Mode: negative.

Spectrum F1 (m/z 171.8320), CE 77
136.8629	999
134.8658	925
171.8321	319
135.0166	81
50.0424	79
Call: Reads as inorganic or metal-containing ion. A better scan would help confirm this. Estimated probability 0.78. tR 210 s.

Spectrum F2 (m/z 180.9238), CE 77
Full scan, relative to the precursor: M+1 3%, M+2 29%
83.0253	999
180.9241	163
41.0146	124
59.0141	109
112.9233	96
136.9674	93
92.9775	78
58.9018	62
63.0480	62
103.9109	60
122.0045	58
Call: No confident formula. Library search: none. tR 211 s.

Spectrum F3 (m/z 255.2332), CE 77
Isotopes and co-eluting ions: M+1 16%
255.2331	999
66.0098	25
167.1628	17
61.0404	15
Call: The ion is C16H31O2-. tR 210 s.

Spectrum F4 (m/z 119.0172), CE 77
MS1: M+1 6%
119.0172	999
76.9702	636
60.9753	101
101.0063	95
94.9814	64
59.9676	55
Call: Tentative composition C4H7O2S-. Likely class: Sulfonyls. Estimated probability 0.51. tR 214 s.
Annotated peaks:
  m/z 119.0172 C4H7O2S- precursor
  m/z 101.0063 C4H5OS- (loss of H2O)
  m/z 76.9702 CHO2S- (loss of C3H6)
  m/z 60.9753 CHOS- (loss of C3H6O)

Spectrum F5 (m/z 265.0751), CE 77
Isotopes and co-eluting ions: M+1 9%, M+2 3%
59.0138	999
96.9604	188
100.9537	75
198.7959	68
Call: Ion C10H17O6S-, likely [M-H]- of C10H18O6S; structure open. Estimated probability 0.71. tR 211 s.
Annotated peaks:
  m/z 96.9604 HO4S-
  m/z 59.0138 C2H3O2-

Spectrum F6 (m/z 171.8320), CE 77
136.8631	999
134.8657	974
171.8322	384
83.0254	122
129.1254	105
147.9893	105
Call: Reads as inorganic or metal-containing ion. A better scan would help confirm this. Estimated probability 0.78. tR 214 s.

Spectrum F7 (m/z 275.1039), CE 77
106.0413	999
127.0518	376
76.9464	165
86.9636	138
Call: Tentative composition C14H15N2O4-. The spectrum may be mixed. tR 211 s.

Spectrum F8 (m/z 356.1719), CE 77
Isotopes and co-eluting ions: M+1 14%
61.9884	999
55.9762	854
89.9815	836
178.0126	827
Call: Tentative composition C17H26NO7-. A better scan would help confirm this. Estimated probability 0.71. tR 213 s.

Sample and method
Species: Escherichia coli
Acquired on: Thermo Orbitrap Exploris 240
Sample metadata: time: 0 h; strain: clinical isolate; dose: 4x MIC; material: bacterial cell pellet
Study: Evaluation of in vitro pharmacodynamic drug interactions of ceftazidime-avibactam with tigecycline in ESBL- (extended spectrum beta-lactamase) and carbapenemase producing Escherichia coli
